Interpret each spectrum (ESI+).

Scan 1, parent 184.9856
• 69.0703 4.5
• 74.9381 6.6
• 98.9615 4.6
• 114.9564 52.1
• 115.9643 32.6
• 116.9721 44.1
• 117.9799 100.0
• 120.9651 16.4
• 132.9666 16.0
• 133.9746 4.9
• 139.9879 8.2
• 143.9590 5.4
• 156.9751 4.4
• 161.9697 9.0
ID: Likely inorganic or metal-containing ion. It comes off at 7.7 min.

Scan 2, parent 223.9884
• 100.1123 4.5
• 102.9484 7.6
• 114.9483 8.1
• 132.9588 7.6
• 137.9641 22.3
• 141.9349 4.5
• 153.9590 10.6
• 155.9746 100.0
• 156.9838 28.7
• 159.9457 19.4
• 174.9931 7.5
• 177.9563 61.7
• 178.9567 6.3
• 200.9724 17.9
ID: Likely inorganic or metal-containing ion. It comes off at 7.7 min.

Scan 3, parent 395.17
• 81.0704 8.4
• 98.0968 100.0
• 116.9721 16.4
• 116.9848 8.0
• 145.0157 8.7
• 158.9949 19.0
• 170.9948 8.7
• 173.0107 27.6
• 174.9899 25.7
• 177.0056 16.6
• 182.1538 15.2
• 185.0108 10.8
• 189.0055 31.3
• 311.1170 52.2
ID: Low-mass fragments fit 98.0968 C6H12N+, 81.0704 C6H9+. No formula scored well. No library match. It comes off at 7.7 min.

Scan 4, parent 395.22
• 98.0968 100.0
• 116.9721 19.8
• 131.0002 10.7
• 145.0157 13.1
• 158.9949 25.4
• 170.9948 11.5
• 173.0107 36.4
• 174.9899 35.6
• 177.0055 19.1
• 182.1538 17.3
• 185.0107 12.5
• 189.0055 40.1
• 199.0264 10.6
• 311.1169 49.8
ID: Low-mass fragments fit 98.0968 C6H12N+. No formula scored well. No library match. It comes off at 7.7 min.

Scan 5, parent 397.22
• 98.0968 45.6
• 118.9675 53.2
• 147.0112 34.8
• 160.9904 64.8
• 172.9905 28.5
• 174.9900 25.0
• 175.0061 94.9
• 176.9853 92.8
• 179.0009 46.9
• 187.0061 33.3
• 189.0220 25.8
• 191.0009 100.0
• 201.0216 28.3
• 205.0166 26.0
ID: Low-mass fragments fit 98.0968 C6H12N+. No formula scored well. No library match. It comes off at 7.7 min.

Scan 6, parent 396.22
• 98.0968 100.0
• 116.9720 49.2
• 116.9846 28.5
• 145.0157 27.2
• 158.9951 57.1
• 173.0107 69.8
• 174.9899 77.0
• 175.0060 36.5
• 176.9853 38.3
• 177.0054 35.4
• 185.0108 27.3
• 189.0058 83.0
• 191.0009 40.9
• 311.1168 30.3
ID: Probably not a sample metabolite as such: calcium adduct ion, CaC15H38N3O4S+. It comes off at 7.7 min.

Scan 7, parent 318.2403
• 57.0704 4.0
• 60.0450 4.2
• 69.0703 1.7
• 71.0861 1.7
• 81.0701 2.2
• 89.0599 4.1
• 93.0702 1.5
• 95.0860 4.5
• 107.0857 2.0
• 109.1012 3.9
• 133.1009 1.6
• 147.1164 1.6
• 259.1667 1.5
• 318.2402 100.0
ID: Low-mass fragments fit 109.1012 C8H13+, 107.0857 C8H11+, 95.0860 C7H11+, 93.0702 C7H9+, 89.0599 C4H9O2+, 81.0701 C6H9+, 71.0861 C5H11+, 69.0703 C5H9+, 57.0704 C4H9+. No formula scored well. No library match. It comes off at 7.7 min.

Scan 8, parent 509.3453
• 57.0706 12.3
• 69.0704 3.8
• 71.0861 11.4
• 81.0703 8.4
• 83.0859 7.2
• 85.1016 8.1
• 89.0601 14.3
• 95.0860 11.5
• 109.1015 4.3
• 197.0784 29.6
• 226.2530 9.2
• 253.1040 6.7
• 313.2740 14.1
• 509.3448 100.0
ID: Low-mass fragments fit 109.1015 C8H13+, 95.0860 C7H11+, 89.0601 C4H9O2+, 85.1016 C6H13+, 83.0859 C6H11+, 81.0703 C6H9+, 71.0861 C5H11+, 69.0704 C5H9+. No formula scored well. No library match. It comes off at 7.7 min.

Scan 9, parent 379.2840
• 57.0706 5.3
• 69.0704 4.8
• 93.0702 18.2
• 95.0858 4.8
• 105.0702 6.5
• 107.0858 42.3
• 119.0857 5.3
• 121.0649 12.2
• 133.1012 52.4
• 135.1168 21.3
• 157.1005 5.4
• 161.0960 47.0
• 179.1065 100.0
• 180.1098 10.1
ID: Low-mass fragments fit 161.0960 C11H13O+, 135.1168 C10H15+, 133.1012 C10H13+, 121.0649 C8H9O+, 119.0857 C9H11+, 107.0858 C8H11+, 105.0702 C8H9+, 93.0702 C7H9+. No formula scored well. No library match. It comes off at 7.8 min.

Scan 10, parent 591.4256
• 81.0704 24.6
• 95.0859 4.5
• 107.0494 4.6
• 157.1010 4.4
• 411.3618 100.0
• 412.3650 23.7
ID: Low-mass fragments fit 81.0704 C6H9+. No formula scored well. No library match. It comes off at 7.8 min.

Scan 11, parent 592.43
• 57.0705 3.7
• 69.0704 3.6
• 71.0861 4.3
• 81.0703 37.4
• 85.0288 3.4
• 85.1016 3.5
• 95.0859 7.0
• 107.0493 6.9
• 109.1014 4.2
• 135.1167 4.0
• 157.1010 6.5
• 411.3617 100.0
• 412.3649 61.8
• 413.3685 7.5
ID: [M+H]+ of C35H58O7; a weak lead is CCC(CCC(C)C1CCC2C3C(=O)C=C4CC(OC5OC(CO)C(O)C(O)C5O)CCC4(C)C3CCC12C)C(C)C or something close to it. What was isolated is the M+1 isotope of that ion. It comes off at 7.8 min.

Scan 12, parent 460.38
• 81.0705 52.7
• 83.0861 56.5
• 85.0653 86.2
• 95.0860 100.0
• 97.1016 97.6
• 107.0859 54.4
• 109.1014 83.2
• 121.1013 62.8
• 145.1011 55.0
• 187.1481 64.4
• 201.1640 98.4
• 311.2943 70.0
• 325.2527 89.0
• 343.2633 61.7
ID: Low-mass fragments fit 145.1011 C11H13+, 121.1013 C9H13+, 109.1014 C8H13+, 107.0859 C8H11+, 97.1016 C7H13+, 95.0860 C7H11+, 85.0653 C5H9O+, 83.0861 C6H11+. No formula scored well. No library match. It comes off at 7.8 min.

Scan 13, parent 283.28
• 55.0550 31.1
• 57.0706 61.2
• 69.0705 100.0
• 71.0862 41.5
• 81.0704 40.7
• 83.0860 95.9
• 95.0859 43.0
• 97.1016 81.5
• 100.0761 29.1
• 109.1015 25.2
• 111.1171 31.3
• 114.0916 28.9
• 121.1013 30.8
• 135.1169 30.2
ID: Low-mass fragments fit 83.0860 C6H11+, 81.0704 C6H9+. No formula scored well. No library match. It comes off at 7.8 min.

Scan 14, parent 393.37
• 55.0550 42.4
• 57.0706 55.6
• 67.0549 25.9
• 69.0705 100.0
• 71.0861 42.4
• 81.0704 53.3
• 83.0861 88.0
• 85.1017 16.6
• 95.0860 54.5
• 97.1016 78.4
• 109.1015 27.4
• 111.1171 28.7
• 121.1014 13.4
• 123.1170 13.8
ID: Low-mass fragments fit 123.1170 C9H15+, 121.1014 C9H13+, 111.1171 C8H15+, 109.1015 C8H13+, 97.1016 C7H13+, 95.0860 C7H11+, 85.1017 C6H13+, 83.0861 C6H11+, 81.0704 C6H9+. No formula scored well. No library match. It comes off at 7.8 min.

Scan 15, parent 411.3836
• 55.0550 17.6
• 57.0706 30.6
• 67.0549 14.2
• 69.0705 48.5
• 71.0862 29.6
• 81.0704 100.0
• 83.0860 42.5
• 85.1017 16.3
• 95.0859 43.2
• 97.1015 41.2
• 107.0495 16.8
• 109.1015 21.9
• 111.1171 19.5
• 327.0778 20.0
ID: Low-mass fragments fit 111.1171 C8H15+, 109.1015 C8H13+, 107.0495 C7H7O+, 97.1015 C7H13+, 95.0859 C7H11+, 85.1017 C6H13+, 83.0860 C6H11+, 81.0704 C6H9+. No formula scored well. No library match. It comes off at 7.8 min.

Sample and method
Source: Euphorbiaceae
Mass spectrometer: Q-Exactive Plus
Preparation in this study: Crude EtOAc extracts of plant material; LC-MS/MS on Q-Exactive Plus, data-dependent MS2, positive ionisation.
Setting: New Caledonia
Method: Q-Exactive Plus, ddMS2, positive mode
Extract: ethyl acetate
Material: plant crude extract
Title: New Caledonian Euphorbiaceae part2
